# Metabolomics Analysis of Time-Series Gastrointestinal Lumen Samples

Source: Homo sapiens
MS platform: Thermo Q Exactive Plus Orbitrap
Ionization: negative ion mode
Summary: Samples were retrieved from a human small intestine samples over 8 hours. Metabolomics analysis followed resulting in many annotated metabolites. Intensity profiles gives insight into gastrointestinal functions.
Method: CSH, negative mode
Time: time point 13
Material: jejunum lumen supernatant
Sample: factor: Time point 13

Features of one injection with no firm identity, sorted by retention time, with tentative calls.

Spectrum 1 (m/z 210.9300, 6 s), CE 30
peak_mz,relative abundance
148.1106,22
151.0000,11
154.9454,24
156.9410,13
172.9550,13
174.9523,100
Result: Tentative composition C7H4Cl3O-. What was isolated is the M+2 isotope of that ion.

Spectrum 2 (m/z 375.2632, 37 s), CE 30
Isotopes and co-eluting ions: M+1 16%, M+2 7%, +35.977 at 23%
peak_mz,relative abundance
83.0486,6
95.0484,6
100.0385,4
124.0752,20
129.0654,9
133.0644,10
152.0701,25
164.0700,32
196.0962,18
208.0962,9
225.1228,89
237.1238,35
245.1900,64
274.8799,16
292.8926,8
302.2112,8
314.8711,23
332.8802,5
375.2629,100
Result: Formula candidates: C22H35N2O3- 0.86. Top candidate: [M-H]- of C22H36N2O3. Assuming C22H35N2O3-: assigned ions: 302.2112 C19H28NO2-, 245.1900 C17H25O-, 237.1238 C12H17N2O3-, 225.1228 C11H17N2O3-, 208.0962 C11H14NO3-, 196.0962 C10H14NO3-, 164.0700 C9H10NO2-, 152.0701 C8H10NO2-, 133.0644 C9H9O-, 129.0654 C5H9N2O2-, 124.0752 C7H10NO-.

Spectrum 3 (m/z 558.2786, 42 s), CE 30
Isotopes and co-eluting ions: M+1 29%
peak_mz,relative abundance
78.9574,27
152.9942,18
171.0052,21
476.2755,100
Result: Formula candidates: C27H45NO9P- 0.28.

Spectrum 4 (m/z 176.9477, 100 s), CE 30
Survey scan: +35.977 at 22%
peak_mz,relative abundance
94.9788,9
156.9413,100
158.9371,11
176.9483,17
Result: Precursor loses H2O to 158.9371, HF to 156.9413.

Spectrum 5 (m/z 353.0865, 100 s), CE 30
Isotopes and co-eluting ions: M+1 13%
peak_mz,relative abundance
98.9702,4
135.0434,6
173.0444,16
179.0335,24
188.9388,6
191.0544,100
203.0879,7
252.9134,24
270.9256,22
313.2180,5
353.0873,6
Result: Tentative composition C16H17O9-. This ion alone may not settle the call.
Assigned peaks: 135.0434 C8H7O2-; 173.0444 C7H9O5-; 179.0335 C9H7O4-; 191.0544 C7H11O6-; 353.0873 C16H17O9- precursor

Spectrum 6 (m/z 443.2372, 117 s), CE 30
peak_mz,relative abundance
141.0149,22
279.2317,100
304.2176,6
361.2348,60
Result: Tentative composition C24H34F3O4-. This ion alone may not settle the call.

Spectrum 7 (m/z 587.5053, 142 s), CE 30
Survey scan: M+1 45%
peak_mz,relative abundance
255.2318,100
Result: Formula candidates: C38H67O4- 0.22.

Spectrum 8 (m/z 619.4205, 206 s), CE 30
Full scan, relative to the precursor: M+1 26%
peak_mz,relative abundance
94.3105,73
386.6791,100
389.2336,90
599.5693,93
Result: Tentative composition C36H59O8-. Much of the strong signal is not assigned to this ion.

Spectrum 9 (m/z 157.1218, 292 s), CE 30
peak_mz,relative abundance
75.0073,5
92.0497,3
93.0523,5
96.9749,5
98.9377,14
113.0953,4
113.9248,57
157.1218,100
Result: Unknown.

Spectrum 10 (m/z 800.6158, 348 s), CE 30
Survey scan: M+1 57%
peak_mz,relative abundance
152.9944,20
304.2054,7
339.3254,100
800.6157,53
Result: Tentative composition C45H87NO8P-. Likely class: Glycerophospholipids.
Assigned peaks: 152.9944 C3H6O5P-; 304.2054 C22H26N-; 339.3254 C22H43O2-; 800.6157 C45H87NO8P- precursor
Ranked candidates for C45H88NO8P [M-H]-: 27% CCCCCCC=CCCCCCCCCCC(=O)NCCOP(=O)(O)OCC(O)COC(=O)CCCCCCCCCCCCCCCCCCCCC; 10% CCCCCCCCC=CCCCCCCCC(=O)NCCOP(=O)(O)OCC(O)COC(=O)CCCCCCCCCCCCCCCCCCCCC; 63% not listed

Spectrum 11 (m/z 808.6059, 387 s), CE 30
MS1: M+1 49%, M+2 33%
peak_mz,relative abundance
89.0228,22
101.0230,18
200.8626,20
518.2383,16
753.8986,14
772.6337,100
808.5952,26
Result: No annotation.

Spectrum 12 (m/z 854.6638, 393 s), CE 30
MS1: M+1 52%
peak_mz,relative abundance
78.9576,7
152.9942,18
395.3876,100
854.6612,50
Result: Likely formula C49H94NO8P ([M-H]-, ion C49H93NO8P-). Likely class: Glycerophospholipids.
Assigned peaks: 78.9576 O3P-; 152.9942 C3H6O5P-; 395.3876 C26H51O2-; 854.6612 C49H93NO8P- precursor
Ranked candidates for C49H94NO8P [M-H]-: 30% CCCCCC=CCC=CCCCCCCCC(=O)NCCOP(=O)(O)OCC(O)COC(=O)CCCCCCCCCCCCCCCCCCCCCCCCC; 70% not listed

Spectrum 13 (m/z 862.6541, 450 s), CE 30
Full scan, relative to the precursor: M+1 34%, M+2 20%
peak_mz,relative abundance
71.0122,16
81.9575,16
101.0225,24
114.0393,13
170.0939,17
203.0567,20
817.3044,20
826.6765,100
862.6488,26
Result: Probably HexCer 42:1;O3, C48H93NO9, as [M+Cl]-. A better scan would help confirm this.
Assigned peaks: 203.0567 C11H9NO3-•; 826.6765 C48H92NO9-; 862.6488 C48H93ClNO9- precursor

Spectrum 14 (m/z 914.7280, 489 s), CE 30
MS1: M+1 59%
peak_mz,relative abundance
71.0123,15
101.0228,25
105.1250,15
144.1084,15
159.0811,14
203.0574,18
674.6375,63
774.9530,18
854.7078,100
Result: Probably HexCer 44:1;O3, C50H97NO9, as [M+CH3COO]-.
Assigned peaks: 71.0123 C3H3O2-; 101.0228 C4H5O3-; 159.0811 C11H11O-; 203.0574 C11H9NO3-•; 674.6375 C44H84NO3-; 854.7078 C50H96NO9-

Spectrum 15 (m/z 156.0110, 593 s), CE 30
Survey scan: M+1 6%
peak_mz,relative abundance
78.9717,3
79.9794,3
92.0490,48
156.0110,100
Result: Formula candidates: C6H6NO2S- 0.52. Top candidate: [M-H]- of C6H7NO2S.

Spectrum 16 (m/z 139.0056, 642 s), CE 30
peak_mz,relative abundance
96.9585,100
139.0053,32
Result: Reads as inorganic or metal-containing ion.

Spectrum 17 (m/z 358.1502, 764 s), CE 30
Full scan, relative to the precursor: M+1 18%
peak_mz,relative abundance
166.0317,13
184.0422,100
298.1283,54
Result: Precursor loses C2H4O2 to 298.1283. Formula candidates: C17H28NO3S2- 0.82. Top candidate: [M-H]- of C17H29NO3S2. Assuming C17H28NO3S2-: fragment formulas: 298.1283 C15H24NOS2-, 184.0422 C8H10NO2S-, 166.0317 C8H8NOS-.
